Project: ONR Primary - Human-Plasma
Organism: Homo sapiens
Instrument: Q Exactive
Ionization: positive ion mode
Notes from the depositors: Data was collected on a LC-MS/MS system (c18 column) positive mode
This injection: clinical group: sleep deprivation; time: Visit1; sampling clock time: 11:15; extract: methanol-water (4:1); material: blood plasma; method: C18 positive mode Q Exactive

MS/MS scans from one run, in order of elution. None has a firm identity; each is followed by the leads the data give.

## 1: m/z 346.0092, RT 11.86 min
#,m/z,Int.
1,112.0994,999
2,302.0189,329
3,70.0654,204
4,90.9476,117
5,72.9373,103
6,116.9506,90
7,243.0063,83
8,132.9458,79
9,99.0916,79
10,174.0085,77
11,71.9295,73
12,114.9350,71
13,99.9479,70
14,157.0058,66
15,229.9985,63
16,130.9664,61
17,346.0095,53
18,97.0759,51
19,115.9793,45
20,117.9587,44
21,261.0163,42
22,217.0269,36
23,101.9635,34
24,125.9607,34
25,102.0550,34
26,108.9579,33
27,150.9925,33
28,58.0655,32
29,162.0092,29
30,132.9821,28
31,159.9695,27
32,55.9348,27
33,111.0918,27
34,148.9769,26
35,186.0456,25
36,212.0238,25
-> Likely iron adduct ion: FeC10H14N2O8+. Estimated probability 0.67.

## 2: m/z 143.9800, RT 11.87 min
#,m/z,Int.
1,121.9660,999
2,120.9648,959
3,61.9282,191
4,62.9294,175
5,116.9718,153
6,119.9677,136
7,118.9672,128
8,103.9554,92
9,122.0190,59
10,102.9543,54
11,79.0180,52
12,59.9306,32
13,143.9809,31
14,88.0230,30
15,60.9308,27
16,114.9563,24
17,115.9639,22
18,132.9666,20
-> Reads as inorganic or metal-containing ion. Estimated probability 0.80.

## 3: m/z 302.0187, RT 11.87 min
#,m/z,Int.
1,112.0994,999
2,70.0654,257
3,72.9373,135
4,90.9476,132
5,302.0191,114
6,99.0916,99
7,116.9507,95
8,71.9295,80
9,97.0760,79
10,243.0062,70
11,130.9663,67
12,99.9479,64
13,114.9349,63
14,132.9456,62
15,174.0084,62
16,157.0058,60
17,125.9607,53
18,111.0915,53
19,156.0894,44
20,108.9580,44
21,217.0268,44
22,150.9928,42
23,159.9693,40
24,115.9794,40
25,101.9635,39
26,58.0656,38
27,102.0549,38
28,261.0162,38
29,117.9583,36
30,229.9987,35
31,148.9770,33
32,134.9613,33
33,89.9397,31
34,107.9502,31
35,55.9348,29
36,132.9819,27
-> Low-mass fragments fit 99.0916 C5H11N2+, 97.0760 C5H9N2+, 70.0654 C4H8N+. Possible markers: 70.0654 (proline immonium). Formula: undetermined. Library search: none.

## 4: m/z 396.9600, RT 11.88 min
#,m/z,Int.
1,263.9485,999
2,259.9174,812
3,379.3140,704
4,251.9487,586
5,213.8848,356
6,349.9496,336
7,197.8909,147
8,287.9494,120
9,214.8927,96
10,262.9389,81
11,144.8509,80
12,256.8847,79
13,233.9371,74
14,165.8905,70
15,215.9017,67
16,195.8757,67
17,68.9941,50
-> Reads as inorganic or metal-containing ion. Estimated probability 0.80.

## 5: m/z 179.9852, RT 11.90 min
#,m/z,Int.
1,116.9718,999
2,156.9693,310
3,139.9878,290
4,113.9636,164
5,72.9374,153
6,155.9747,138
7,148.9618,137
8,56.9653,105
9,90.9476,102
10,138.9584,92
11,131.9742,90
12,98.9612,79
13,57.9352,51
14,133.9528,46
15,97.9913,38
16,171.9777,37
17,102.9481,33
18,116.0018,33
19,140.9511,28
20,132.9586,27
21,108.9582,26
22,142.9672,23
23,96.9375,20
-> Likely iron adduct ion: FeC5H6N3O+. Estimated probability 0.97.

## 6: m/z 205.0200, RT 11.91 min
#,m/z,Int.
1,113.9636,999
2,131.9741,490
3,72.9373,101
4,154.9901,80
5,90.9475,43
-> Reads as inorganic or metal-containing ion. Estimated probability 0.80.

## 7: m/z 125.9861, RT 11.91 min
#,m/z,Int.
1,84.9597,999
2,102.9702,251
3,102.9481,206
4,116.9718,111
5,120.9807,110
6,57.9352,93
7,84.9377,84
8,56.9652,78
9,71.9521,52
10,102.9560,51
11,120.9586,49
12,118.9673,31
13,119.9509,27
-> Reads as inorganic or metal-containing ion. Estimated probability 0.80.

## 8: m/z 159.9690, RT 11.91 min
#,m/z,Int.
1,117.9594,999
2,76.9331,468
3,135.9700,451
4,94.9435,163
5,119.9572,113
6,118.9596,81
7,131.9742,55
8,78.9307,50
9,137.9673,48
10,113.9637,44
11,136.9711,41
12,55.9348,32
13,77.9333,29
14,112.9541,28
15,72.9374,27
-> Reads as inorganic or metal-containing ion. Estimated probability 0.80.

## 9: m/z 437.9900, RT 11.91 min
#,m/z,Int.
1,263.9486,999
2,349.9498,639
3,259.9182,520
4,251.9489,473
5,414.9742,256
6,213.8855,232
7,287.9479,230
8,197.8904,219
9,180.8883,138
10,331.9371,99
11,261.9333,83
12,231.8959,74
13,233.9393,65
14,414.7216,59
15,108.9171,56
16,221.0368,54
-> Reads as inorganic or metal-containing ion. Estimated probability 0.80.

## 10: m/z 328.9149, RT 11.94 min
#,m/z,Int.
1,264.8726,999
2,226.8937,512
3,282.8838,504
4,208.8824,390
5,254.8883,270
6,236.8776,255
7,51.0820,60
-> Reads as inorganic or metal-containing ion. Estimated probability 0.80.

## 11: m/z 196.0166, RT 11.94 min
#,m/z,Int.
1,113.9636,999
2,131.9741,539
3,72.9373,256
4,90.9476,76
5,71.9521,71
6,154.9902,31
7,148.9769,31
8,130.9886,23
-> Reads as inorganic or metal-containing ion. Estimated probability 0.80.

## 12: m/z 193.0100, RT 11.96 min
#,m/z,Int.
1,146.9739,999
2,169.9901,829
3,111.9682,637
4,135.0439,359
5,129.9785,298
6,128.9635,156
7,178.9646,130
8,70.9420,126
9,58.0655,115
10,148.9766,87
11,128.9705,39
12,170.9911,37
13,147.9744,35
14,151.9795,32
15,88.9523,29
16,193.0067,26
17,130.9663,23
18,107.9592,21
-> Reads as inorganic or metal-containing ion. Estimated probability 0.80.

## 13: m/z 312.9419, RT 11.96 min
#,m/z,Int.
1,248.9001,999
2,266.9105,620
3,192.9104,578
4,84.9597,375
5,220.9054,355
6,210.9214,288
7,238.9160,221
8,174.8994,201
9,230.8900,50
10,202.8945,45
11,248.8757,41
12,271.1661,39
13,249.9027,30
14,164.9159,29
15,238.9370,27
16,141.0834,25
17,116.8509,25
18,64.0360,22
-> Reads as inorganic or metal-containing ion. Estimated probability 0.80.

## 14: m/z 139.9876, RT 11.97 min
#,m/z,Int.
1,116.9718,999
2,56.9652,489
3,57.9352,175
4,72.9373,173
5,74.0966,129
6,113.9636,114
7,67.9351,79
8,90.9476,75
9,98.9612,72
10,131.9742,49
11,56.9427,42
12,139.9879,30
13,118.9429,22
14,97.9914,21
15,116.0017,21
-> Reads as inorganic or metal-containing ion. Estimated probability 0.80.

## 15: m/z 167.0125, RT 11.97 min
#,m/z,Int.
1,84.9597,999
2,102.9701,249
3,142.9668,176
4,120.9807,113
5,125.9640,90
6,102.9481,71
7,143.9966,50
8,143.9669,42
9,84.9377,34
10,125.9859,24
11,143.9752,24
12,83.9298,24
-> Reads as inorganic or metal-containing ion. Estimated probability 0.80.

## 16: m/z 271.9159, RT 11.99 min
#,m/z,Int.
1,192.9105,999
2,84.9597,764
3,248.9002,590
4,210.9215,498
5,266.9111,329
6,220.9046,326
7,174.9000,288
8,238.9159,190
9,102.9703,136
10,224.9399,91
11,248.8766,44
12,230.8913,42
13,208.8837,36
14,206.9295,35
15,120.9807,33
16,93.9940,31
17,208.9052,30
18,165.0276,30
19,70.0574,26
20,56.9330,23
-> Reads as inorganic or metal-containing ion. Estimated probability 0.80.
